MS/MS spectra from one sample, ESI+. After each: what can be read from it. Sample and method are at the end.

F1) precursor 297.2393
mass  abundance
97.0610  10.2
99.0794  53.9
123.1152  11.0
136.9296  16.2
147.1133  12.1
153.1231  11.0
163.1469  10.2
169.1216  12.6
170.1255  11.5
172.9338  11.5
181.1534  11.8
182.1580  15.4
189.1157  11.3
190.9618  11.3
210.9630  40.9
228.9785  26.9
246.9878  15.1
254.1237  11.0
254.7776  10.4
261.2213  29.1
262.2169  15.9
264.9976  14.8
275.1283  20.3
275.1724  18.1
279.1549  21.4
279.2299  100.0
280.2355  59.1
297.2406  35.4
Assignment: Composition C18H33O3+; not identified further. A better scan would help confirm this. RT 496 s.

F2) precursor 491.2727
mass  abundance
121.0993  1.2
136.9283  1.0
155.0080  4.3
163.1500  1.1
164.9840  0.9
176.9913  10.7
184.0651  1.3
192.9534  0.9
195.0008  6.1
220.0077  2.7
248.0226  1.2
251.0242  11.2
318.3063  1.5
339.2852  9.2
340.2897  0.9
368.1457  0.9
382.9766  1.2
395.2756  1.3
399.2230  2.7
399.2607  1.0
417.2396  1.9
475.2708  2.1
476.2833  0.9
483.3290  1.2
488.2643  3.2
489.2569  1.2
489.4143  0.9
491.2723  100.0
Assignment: Composition C22H45NaO8P+; not identified further. A better scan would help confirm this. (p = 0.91). RT 496 s.

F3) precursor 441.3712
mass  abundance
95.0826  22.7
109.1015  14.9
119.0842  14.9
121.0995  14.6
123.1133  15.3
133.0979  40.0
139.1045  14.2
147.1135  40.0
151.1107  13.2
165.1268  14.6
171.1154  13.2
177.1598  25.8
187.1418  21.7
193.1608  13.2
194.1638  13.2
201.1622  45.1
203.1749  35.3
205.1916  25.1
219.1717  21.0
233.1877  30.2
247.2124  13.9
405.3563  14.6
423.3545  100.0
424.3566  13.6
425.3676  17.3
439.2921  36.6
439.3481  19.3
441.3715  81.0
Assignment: Composition C30H49O2+; not identified further. RT 498 s.

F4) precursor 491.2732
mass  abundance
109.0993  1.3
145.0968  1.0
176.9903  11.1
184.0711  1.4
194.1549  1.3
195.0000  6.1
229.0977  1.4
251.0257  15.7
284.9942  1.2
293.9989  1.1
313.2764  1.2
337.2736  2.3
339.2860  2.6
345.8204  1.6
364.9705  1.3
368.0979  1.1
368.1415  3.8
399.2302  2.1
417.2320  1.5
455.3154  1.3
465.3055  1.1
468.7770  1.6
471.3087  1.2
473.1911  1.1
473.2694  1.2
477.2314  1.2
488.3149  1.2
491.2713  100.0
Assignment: A weak lead: LPG O-16:1, C22H45O8P, [M+Na]+. A better scan would help confirm this. (p = 0.56). RT 499 s.

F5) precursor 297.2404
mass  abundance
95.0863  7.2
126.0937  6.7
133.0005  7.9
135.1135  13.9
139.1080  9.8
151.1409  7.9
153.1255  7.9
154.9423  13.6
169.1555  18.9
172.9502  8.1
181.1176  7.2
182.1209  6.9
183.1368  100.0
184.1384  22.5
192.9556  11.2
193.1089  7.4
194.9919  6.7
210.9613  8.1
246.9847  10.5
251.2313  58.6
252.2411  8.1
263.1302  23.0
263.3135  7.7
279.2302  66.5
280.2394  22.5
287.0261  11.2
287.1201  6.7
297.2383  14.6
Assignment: Mass differences fit H2O to 279.2302. Tentative composition C18H33O3+. (p = 0.86). RT 499 s.

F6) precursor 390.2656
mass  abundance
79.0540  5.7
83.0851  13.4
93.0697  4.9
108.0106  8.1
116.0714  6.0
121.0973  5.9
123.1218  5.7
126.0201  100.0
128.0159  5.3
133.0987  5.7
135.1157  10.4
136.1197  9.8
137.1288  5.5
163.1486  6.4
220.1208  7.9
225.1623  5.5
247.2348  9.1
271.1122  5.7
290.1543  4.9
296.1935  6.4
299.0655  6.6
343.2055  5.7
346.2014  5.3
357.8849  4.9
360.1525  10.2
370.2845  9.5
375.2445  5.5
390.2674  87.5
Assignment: Likely the lipid FA 18:1 amide of taurine (C20H39NO4S, [M+H]+). (p = 0.75). RT 500 s.

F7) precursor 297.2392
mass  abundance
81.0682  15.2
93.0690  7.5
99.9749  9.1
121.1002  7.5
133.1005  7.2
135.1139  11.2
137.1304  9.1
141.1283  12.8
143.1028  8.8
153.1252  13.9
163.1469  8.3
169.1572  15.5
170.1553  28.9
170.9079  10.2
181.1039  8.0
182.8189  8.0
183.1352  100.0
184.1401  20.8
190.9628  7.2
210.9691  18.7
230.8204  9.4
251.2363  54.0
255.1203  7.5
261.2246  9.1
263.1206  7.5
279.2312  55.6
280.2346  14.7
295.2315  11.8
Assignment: C18H33O3+; most likely C18H32O3 as [M+H]+. No structure assigned. (p = 0.84). RT 500 s.

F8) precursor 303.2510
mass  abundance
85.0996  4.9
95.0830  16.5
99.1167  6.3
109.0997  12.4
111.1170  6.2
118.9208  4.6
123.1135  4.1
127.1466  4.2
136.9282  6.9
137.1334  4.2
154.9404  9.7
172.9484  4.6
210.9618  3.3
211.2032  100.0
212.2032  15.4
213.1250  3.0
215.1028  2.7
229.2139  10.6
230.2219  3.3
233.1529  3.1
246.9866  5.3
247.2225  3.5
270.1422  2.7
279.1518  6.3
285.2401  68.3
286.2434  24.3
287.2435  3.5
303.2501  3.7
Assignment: Mass differences fit H2O to 285.2401. A weak lead: MG 14:0, C17H34O4, [M+H]+. (p = 0.53). RT 501 s.

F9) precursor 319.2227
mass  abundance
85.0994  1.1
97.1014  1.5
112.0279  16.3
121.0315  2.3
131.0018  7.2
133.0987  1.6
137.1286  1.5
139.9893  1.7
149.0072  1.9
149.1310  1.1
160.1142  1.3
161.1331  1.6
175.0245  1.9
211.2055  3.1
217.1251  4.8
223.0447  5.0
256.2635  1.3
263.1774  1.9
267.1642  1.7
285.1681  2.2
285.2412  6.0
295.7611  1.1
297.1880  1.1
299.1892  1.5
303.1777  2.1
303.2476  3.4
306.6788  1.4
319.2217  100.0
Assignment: Tentative composition C20H31O3+. A better scan would help confirm this. RT 502 s.

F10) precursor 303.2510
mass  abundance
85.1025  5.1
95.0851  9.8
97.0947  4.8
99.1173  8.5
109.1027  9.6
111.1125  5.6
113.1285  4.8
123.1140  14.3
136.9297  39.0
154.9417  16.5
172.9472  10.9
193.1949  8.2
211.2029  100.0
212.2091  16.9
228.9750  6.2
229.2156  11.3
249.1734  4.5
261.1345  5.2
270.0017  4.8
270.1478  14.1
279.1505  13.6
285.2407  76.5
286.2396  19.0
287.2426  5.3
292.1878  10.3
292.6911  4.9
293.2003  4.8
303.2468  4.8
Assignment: Mass differences fit H2O to 285.2407. A weak lead: MG 14:0, C17H34O4, [M+H]+. A better scan would help confirm this. (p = 0.58). RT 502 s.

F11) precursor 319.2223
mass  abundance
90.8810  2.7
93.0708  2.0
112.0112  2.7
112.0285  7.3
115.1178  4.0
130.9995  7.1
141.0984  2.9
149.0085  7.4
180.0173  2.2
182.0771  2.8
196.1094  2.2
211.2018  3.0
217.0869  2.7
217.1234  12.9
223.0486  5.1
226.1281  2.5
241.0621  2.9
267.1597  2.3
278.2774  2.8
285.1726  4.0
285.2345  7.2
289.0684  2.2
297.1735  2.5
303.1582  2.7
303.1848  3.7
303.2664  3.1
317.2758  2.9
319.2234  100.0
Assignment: Tentative composition C20H31O3+. A better scan would help confirm this. RT 503 s.

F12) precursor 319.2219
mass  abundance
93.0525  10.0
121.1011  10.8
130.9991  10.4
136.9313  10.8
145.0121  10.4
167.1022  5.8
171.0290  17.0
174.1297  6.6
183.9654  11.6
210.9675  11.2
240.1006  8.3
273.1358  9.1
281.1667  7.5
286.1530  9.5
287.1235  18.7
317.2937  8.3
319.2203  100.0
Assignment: Tentative composition C20H31O3+. A better scan would help confirm this. RT 504 s.

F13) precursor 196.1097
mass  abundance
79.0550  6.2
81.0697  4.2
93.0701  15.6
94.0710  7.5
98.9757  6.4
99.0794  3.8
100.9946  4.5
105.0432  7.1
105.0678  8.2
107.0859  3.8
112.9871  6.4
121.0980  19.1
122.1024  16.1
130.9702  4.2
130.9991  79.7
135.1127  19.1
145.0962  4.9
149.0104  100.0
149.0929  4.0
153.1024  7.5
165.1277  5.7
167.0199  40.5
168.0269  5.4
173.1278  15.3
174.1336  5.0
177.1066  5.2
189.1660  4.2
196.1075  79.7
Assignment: By mass alone: 153.1024 C8H13N2O+, 93.0701 C7H9+, 79.0550 C6H7+. RT 505 s.

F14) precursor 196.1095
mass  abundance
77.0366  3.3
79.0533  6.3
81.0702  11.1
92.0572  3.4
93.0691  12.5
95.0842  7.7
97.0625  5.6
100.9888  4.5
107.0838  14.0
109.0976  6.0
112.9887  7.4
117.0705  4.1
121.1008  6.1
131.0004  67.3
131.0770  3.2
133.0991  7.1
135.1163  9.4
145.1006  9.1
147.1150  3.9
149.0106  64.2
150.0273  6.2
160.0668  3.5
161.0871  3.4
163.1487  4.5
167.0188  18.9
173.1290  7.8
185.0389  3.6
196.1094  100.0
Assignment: By mass alone: 135.1163 C10H15+, 93.0691 C7H9+, 81.0702 C6H9+. RT 506 s.

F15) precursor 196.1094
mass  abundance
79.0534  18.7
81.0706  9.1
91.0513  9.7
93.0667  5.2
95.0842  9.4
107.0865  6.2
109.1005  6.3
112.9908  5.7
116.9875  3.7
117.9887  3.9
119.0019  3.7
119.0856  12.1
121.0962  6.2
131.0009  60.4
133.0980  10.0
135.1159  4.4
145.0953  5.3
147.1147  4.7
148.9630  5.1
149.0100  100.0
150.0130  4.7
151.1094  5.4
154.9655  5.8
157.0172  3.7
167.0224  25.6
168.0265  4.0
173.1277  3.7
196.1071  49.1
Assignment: By mass alone: 81.0706 C6H9+. RT 507 s.

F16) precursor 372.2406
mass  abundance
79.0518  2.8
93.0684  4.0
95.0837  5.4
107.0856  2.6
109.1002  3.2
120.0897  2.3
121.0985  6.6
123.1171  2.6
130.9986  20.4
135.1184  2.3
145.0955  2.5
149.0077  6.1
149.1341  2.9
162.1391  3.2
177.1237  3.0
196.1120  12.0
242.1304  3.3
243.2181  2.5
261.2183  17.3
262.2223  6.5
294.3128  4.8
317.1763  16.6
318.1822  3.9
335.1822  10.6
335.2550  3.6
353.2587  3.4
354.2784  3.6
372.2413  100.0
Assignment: By mass alone: 123.1171 C9H15+, 107.0856 C8H11+. RT 508 s.

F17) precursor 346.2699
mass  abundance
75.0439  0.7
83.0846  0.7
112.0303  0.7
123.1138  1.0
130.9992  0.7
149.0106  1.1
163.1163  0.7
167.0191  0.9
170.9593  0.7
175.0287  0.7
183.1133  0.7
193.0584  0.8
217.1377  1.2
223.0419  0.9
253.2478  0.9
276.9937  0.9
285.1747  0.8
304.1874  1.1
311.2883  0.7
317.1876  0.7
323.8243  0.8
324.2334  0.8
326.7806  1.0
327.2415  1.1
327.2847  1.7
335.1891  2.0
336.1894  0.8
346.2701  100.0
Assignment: Tentative composition C20H37NNaO2+. A better scan would help confirm this. RT 510 s.

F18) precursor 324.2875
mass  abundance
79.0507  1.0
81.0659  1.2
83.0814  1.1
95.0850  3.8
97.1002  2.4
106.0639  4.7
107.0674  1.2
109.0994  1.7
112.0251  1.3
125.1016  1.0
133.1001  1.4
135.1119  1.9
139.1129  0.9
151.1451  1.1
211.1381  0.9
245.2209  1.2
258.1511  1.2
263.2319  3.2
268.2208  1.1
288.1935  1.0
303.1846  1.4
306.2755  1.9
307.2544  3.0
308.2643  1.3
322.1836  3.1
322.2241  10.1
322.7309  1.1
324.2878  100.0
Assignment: Mass differences fit H2O to 306.2755. Tentative composition C20H38NO2+. RT 511 s.

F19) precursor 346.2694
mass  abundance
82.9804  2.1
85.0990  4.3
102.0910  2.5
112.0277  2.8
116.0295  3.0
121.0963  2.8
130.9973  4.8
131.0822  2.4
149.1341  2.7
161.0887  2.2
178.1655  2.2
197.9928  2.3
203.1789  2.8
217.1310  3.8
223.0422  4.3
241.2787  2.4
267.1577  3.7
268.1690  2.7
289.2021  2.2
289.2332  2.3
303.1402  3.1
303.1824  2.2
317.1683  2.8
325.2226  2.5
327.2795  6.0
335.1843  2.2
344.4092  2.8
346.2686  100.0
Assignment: Tentative composition C20H37NNaO2+. A better scan would help confirm this. RT 511 s.

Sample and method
Species: Mus musculus
MS platform: maXis
Preparation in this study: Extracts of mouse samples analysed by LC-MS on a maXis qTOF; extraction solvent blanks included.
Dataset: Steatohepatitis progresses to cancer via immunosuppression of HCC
Tags: HCC, NAFLD, NASH
MassIVE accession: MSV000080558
